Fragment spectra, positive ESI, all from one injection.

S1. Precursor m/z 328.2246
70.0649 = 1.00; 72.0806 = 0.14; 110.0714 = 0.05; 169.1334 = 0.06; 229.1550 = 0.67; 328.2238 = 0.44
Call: [M+H]+ of C16H29N3O4; a weak lead is Diprotin B, CC(C)CC(NC(=O)C1CCCN1C(=O)C(N)C(C)C)C(=O)O or something close to it. Class: Carboxylic acids and derivatives. tR 270 s.
Structure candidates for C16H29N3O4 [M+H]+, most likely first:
Diprotin B, CC(C)CC(NC(=O)C1CCCN1C(=O)C(N)C(C)C)C(=O)O, p=0.30
CCC(C)C(NC(=O)C1CCCN1C(=O)C(N)C(C)C)C(=O)O, p=0.11
other, p=0.59
Peak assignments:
328.2238 = C16H30N3O4+ (precursor)
229.1550 = C11H21N2O3+ (C5H9NO lost)
169.1334 = C9H17N2O+
110.0714 = C5H8N3+
72.0806 = C4H10N+
70.0649 = C4H8N+

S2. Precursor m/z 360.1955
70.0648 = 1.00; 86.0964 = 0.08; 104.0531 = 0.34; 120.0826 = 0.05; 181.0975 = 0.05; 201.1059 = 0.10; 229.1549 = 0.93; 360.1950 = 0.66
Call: Likely formula C16H29N3O4S ([M+H]+, ion C16H30N3O4S+). Class: Carboxylic acids and derivatives. tR 311 s.
Structure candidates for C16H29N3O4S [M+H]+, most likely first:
Met-Pro-Leu, CSCCC(N)C(=O)N1CCCC1C(=O)NC(CC(C)C)C(=O)O, p=0.20
Met-Pro-Ile, CCC(C)C(NC(=O)C1CCCN1C(=O)C(N)CCSC)C(=O)O, p=0.17
other, p=0.63
Peak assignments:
360.1950 = C16H30N3O4S+ (precursor)
229.1549 = C11H21N2O3+
201.1059 = C9H17N2OS+
181.0975 = C9H13N2O2+
104.0531 = C4H10NS+
86.0964 = C5H12N+
70.0648 = C4H8N+

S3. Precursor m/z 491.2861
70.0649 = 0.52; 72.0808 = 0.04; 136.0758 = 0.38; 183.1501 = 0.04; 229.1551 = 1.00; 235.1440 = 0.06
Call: Tentative composition C25H39N4O6+. tR 358 s.
Peak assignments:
235.1440 = C13H19N2O2+
229.1551 = C11H21N2O3+
136.0758 = C8H10NO+
70.0649 = C4H8N+

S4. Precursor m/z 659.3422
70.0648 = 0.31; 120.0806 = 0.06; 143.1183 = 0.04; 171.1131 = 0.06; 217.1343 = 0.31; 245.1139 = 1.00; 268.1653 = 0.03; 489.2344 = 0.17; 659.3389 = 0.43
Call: Likely CC(NC(=O)C(N)C(C)C)C(=O)N1CCCC1C(=O)NC(Cc1ccccc1)C(=O)N1CCCC1C(=O)NC(CCC(=O)O)C(=O)O or a close isomer (C32H46N6O9, [M+H]+). Class: Carboxylic acids and derivatives. tR 361 s.
Structure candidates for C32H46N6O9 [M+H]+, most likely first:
CC(NC(=O)C(N)C(C)C)C(=O)N1CCCC1C(=O)NC(Cc1ccccc1)C(=O)N1CCCC1C(=O)NC(CCC(=O)O)C(=O)O, p=0.73
other, p=0.27
Peak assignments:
659.3389 = C32H47N6O9+ (precursor)
489.2344 = C24H33N4O7+
217.1343 = C13H17N2O+
171.1131 = C8H15N2O2+
120.0806 = C8H10N+
70.0648 = C4H8N+

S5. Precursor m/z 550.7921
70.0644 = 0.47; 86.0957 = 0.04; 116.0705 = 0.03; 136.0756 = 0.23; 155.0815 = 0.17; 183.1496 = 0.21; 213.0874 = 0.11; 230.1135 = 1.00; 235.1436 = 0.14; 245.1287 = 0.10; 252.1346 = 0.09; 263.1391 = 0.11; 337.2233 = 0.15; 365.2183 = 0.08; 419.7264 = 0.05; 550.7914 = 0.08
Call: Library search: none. No confident formula. Low-mass fragments fit 155.0815 C7H11N2O2+, 136.0756 C8H10NO+. Commonly read as 136.0756 (tyrosine immonium), though other structures fit. tR 452 s.

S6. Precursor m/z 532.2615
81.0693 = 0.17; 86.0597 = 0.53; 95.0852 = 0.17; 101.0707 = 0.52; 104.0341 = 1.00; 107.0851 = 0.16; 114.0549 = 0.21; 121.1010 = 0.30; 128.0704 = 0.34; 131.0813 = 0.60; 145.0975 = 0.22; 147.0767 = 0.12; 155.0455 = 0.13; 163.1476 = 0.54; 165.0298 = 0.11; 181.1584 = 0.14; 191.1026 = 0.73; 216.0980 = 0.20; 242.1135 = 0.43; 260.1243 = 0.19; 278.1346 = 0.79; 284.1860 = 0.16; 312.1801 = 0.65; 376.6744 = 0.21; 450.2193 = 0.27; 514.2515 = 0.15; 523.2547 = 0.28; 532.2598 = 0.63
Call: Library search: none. Candidate ion formulas, none certain: C22H38N5O10+ 0.28. Neutral losses: H2O to 514.2515. Low-mass fragments fit 155.0455 C6H7N2O3+, 147.0767 C5H11N2O3+, 145.0975 C6H13N2O2+, 131.0813 C5H11N2O2+, 128.0704 C6H10NO2+, 121.1010 C9H13+, 114.0549 C5H8NO2+, 107.0851 C8H11+, 104.0341 C3H6NO3+, 101.0707 C4H9N2O+, 95.0852 C7H11+, 86.0597 C4H8NO+. tR 517 s.

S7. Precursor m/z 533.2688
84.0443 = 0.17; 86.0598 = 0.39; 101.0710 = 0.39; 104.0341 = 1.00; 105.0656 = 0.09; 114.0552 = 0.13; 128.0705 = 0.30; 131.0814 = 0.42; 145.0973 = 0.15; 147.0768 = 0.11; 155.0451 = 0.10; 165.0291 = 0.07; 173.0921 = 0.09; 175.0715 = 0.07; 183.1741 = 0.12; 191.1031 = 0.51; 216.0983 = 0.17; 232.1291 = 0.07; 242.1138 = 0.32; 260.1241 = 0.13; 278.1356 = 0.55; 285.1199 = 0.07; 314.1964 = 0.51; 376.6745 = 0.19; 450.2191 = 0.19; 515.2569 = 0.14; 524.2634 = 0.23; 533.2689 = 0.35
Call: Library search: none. No confident formula. Neutral losses: H2O to 515.2569. Low-mass fragments fit 173.0921 C7H13N2O3+, 165.0291 C7H5N2O3+, 155.0451 C6H7N2O3+, 147.0768 C5H11N2O3+, 145.0973 C6H13N2O2+, 131.0814 C5H11N2O2+, 128.0705 C6H10NO2+, 114.0552 C5H8NO2+, 105.0656 C3H9N2O2+, 104.0341 C3H6NO3+, 101.0710 C4H9N2O+, 86.0598 C4H8NO+, 84.0443 C4H6NO+. Commonly read as 84.0443 (glutamate or glutamine fragment), though other structures fit. tR 548 s.

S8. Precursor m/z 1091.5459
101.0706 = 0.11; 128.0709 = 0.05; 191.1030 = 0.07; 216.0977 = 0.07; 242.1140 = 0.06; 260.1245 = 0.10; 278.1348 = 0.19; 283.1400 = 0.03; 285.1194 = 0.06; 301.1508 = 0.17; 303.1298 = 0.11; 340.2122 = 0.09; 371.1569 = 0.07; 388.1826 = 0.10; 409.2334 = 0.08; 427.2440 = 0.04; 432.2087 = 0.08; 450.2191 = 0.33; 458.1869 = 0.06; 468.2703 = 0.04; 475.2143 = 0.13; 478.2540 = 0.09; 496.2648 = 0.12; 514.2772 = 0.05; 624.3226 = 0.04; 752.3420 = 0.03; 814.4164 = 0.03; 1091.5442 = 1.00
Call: Likely formula C46H78N10O20 ([M+H]+, ion C46H79N10O20+). Class: Carboxylic acids and derivatives. tR 578 s.
Structure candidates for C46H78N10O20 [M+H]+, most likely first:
Aquachelin C, CCCCCCC=CCCCCCC(=O)NC(C(=O)NC(CO)C(=O)NC(CO)C(=O)NC(CCC(N)=O)C(=O)NC(CCCN(O)C(C)=O)C(=O)NC(CO)C(=O)NC(CCCN(O)C(C)=O)C(=O)O)C(O)C(=O)O, p=0.36
other, p=0.64
Peak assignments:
1091.5442 = C46H79N10O20+ (precursor)
427.2440 = C21H35N2O7+
409.2334 = C21H33N2O6+
340.2122 = C18H30NO5+
301.1508 = C12H21N4O5+
285.1194 = C11H17N4O5+
283.1400 = C12H19N4O4+
278.1348 = C10H20N3O6+
260.1245 = C10H18N3O5+
242.1140 = C10H16N3O4+
216.0977 = C8H14N3O4+
191.1030 = C7H15N2O4+
128.0709 = C6H10NO2+
101.0706 = C4H9N2O+

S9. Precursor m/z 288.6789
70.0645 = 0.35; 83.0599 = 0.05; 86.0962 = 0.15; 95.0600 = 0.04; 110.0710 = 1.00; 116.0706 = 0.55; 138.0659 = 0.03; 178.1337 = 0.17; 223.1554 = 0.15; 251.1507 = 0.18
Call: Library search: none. No confident formula. Low-mass fragments fit 86.0962 C5H12N+. Commonly read as 86.0962 (leucine or isoleucine immonium), though other structures fit. tR 581 s.

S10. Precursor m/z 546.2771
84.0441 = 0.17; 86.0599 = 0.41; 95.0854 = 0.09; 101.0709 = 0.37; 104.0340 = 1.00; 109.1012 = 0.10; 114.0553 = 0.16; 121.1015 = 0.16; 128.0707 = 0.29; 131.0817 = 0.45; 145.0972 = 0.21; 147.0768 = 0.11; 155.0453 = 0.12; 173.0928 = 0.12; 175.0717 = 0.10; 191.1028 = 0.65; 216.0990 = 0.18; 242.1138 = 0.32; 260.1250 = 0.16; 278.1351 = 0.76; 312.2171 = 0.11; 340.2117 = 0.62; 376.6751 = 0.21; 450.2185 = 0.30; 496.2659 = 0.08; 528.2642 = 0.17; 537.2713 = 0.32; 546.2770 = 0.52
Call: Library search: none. Candidate ion formulas, none certain: C23H40N5O10+ 0.43. Low-mass fragments fit 173.0928 C7H13N2O3+, 155.0453 C6H7N2O3+, 147.0768 C5H11N2O3+, 145.0972 C6H13N2O2+, 131.0817 C5H11N2O2+, 128.0707 C6H10NO2+, 121.1015 C9H13+, 114.0553 C5H8NO2+, 109.1012 C8H13+, 104.0340 C3H6NO3+, 101.0709 C4H9N2O+, 95.0854 C7H11+, 86.0599 C4H8NO+, 84.0441 C4H6NO+. Commonly read as 84.0441 (glutamate or glutamine fragment), though other structures fit. tR 588 s.

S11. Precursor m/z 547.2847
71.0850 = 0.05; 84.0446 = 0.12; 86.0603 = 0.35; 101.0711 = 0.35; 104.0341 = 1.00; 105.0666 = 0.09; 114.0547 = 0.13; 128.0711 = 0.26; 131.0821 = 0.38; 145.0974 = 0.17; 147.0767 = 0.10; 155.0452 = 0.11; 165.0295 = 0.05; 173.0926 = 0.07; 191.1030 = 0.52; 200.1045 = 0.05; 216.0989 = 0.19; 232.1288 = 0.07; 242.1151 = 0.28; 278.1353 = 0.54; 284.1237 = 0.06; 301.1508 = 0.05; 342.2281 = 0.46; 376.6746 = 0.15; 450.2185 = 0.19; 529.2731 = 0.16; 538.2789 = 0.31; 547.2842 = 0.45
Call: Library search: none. No confident formula. Neutral losses: H2O to 529.2731. Low-mass fragments fit 173.0926 C7H13N2O3+, 155.0452 C6H7N2O3+, 147.0767 C5H11N2O3+, 145.0974 C6H13N2O2+, 131.0821 C5H11N2O2+, 128.0711 C6H10NO2+, 114.0547 C5H8NO2+, 104.0341 C3H6NO3+, 101.0711 C4H9N2O+, 86.0603 C4H8NO+, 84.0446 C4H6NO+. tR 612 s.

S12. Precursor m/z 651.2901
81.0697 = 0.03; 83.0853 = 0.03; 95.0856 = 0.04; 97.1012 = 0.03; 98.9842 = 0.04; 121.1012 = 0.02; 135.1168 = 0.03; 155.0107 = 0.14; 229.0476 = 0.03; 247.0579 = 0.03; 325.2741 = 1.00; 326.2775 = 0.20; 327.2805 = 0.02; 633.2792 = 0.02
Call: Tentative composition C26H53O14P2+. tR 635 s.
Structure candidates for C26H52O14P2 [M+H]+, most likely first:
CCCCCCCC=CCCCCCCCC(=O)OCC(O)COP(=O)(O)OCC(O)COP(=O)(O)OCC(O)CO (in silico), p=0.15
other, p=0.85
Peak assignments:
325.2741 = C20H37O3+
155.0107 = C3H8O5P+
98.9842 = H4O4P+

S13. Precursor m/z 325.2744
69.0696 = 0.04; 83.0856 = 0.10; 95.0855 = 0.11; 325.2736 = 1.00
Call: Likely formula C20H36O3 ([M+H]+, ion C20H37O3+). tR 662 s.
Structure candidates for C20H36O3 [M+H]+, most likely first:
CC(=O)OC1CCCC2(C)C(C(C)CCCC(C)(C)O)CCC12, p=0.08
CC(=O)OC1(C(C)CCCC(C)(C)O)CCC2CCCCC21C, p=0.03
other, p=0.89
Peak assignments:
325.2736 = C20H37O3+ (precursor)
95.0855 = C7H11+
83.0856 = C6H11+
69.0696 = C5H9+

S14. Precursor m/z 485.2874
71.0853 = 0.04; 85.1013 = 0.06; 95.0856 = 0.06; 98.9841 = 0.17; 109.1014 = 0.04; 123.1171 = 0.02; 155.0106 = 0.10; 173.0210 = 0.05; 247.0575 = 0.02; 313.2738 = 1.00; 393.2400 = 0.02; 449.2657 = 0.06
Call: A weak lead: LPG 16:0, C22H45O9P, [M+H]+. tR 688 s.
Peak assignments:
449.2657 = C22H42O7P+ (2 H2O lost)
313.2738 = C19H37O3+
173.0210 = C3H10O6P+
155.0106 = C3H8O5P+
98.9841 = H4O4P+
95.0856 = C7H11+
85.1013 = C6H13+

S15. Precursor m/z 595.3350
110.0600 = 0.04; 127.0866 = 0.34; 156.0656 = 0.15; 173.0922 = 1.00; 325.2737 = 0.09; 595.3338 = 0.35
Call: Likely formula C27H51N2O10P ([M+H]+, ion C27H52N2O10P+). tR 719 s.
Peak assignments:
595.3338 = C27H52N2O10P+ (precursor)
325.2737 = C20H37O3+
173.0922 = C7H13N2O3+
156.0656 = C7H10NO3+
127.0866 = C6H11N2O+

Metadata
Species: Halomonas
Instrument: impact II
Preparation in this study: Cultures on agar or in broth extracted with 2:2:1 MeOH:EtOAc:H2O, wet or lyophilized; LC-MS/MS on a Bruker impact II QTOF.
Sample metadata: extract: Wet; strain: Cn-5-12; medium: agar
Title: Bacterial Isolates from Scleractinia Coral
